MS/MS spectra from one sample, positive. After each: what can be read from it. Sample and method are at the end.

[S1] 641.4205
mz=107.0855 int=713 <C8H11+>; mz=119.0856 int=759 <C9H11+>; mz=121.1012 int=741;
mz=145.1012 int=630 <C11H13+>; mz=149.0962 int=543 <C10H13O+>; mz=157.1013 int=829 <C12H13+>;
mz=159.1169 int=571 <C12H15+>; mz=165.0911 int=775 <C10H13O2+>; mz=171.1169 int=564 <C13H15+>;
mz=203.1432 int=817 <C14H19O+>; mz=215.1432 int=730 <C15H19O+>; mz=221.1539 int=999 <C14H21O2+>;
mz=549.3577 int=955 <C35H49O5+ loss of C7H8>; mz=641.4212 int=813 <C42H57O5+ (precursor)>
Call: Composition C42H57O5+; not identified further. Likely class: Prenol lipids. Confidence 0.95. It comes off at 9.9 min.
Possible structures for C42H58O6 [M+H-H2O]+ (probability): Fucoxanthin, CC(=O)OC1CC(C)(C)C(=C=CC(C)=CC=CC(C)=CC=CC=C(C)C=CC=C(C)C(=O)CC23OC2(C)CC(O)CC3(C)C)C(C)(O)C1 (0.23); none of these (0.77)

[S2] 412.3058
mz=95.0857 int=153 <C7H11+>; mz=99.0442 int=198 <C5H7O2+>; mz=101.0599 int=185 <C5H9O2+>;
mz=109.1013 int=187 <C8H13+>; mz=121.1013 int=505; mz=123.0805 int=999;
mz=124.0839 int=204; mz=137.0962 int=200; mz=139.1118 int=201 <C9H15O+>;
mz=147.1169 int=224 <C11H15+>; mz=179.1070 int=177 <C11H15O2+>; mz=211.1328 int=249 <C12H19O3+>;
mz=251.1644 int=325 <C15H23O3+>; mz=309.2061 int=181 <C18H29O4+>
Call: C23H42NO5+; most likely C23H38O5 as [M+NH4]+. No structure assigned. Confidence 0.83. It comes off at 9.7 min.

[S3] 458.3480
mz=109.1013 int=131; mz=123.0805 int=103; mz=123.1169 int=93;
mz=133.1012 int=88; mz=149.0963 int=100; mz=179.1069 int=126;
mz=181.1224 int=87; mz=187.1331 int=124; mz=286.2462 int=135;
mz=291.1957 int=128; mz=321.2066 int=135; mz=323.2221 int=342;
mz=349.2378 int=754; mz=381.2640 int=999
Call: By mass alone: 149.0963 C10H13O+, 123.1169 C9H15+, 109.1013 C8H13+. Candidate ion formulas, none certain: C25H48NO6+ 0.11. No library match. It comes off at 10.2 min.

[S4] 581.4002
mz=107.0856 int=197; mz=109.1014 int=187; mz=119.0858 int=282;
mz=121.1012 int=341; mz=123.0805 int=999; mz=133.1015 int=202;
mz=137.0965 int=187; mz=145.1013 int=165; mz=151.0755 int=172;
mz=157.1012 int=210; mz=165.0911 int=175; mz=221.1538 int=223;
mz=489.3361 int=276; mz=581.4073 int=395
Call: By mass alone: 157.1012 C12H13+, 151.0755 C9H11O2+, 145.1013 C11H13+, 119.0858 C9H11+, 109.1014 C8H13+, 107.0856 C8H11+. Candidate ion formulas, none certain: C40H53O3+ 0.49. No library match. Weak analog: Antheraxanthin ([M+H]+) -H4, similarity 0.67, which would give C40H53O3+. It comes off at 10.3 min.

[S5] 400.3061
mz=95.0857 int=297 <C7H11+>; mz=99.0442 int=999 <C5H7O2+>; mz=101.0598 int=308 <C5H9O2+>;
mz=107.0857 int=286 <C8H11+>; mz=109.1013 int=459 <C8H13+>; mz=119.0857 int=312 <C9H11+>;
mz=121.1013 int=476; mz=123.0806 int=400; mz=131.0705 int=815 <C6H11O3+>;
mz=137.0963 int=289; mz=189.1641 int=275 <C14H21+>; mz=225.1852 int=909 <C14H25O2+>;
mz=251.1644 int=703; mz=323.2222 int=746 <C19H31O4+ loss of C3H11NO>
Call: C22H42NO5+; most likely C22H38O5 as [M+NH4]+. No structure assigned. Confidence 0.78. It comes off at 10.2 min.

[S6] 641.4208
mz=89.0421 int=665; mz=107.0856 int=614 <C8H11+>; mz=119.0857 int=647 <C9H11+>;
mz=121.1013 int=740; mz=123.0805 int=635; mz=124.9999 int=629;
mz=157.1013 int=681 <C12H13+>; mz=165.0913 int=735 <C10H13O2+>; mz=187.0190 int=841;
mz=203.1433 int=661 <C14H19O+>; mz=215.1434 int=561 <C15H19O+>; mz=221.1546 int=919 <C14H21O2+>;
mz=549.3580 int=999 <C35H49O5+ loss of C7H8>; mz=641.4232 int=960 <C42H57O5+ (precursor)>
Call: Composition C42H57O5+; not identified further. Likely class: Prenol lipids. Confidence 0.95. It comes off at 10.1 min.
Possible structures for C42H58O6 [M+H-H2O]+ (probability): Fucoxanthin, CC(=O)OC1CC(C)(C)C(=C=CC(C)=CC=CC(C)=CC=CC=C(C)C=CC=C(C)C(=O)CC23OC2(C)CC(O)CC3(C)C)C(C)(O)C1 (0.23); none of these (0.77)

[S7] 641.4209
mz=107.0856 int=563 <C8H11+>; mz=119.0856 int=593 <C9H11+>; mz=121.1013 int=703;
mz=123.0805 int=670; mz=145.1013 int=510 <C11H13+>; mz=157.1014 int=623 <C12H13+>;
mz=159.1170 int=484 <C12H15+>; mz=165.0913 int=579 <C10H13O2+>; mz=171.1170 int=463 <C13H15+>;
mz=203.1433 int=665 <C14H19O+>; mz=215.1434 int=589 <C15H19O+>; mz=221.1543 int=806 <C14H21O2+>;
mz=549.3578 int=999 <C35H49O5+ loss of C7H8>; mz=641.4220 int=847 <C42H57O5+ (precursor)>
Call: Composition C42H57O5+; not identified further. Likely class: Prenol lipids. Confidence 0.95. It comes off at 10.0 min.
Possible structures for C42H58O6 [M+H-H2O]+ (probability): Fucoxanthin, CC(=O)OC1CC(C)(C)C(=C=CC(C)=CC=CC(C)=CC=CC=C(C)C=CC=C(C)C(=O)CC23OC2(C)CC(O)CC3(C)C)C(C)(O)C1 (0.23); none of these (0.77)

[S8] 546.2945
mz=81.0701 int=87 <C6H9+>; mz=83.0857 int=37; mz=85.1013 int=82 <C6H13+>;
mz=95.0856 int=169 <C7H11+>; mz=97.1013 int=60 <C7H13+>; mz=109.1013 int=104 <C8H13+>;
mz=111.1169 int=52 <C8H15+>; mz=123.1169 int=71 <C9H15+>; mz=137.1326 int=41 <C10H17+>;
mz=191.0010 int=23; mz=211.2058 int=243 <C14H27O+>; mz=229.2164 int=56 <C14H29O2+>;
mz=285.2426 int=999 <C17H33O3+>; mz=303.2532 int=134 <C17H35O4+>
Call: Tentatively the lipid SQMG 14:0 (C23H44O11S, [M+NH4]+). Confidence 0.67. It comes off at 10.0 min.

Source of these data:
Source: Pseudo-nitzschia cuspidata
MS platform: Q Exactive
Study design: Cultures of the diatom Pseudo-nitzschia cuspidata treated with jasmonic acid were analysed by LC-MS on a Q Exactive, alongside domoic acid and related standards, blanks and QC runs.
Method: Q Exactive
Treatment: jasmonic acid
Study: 220420 PcuspJA EnvMetabOrbi
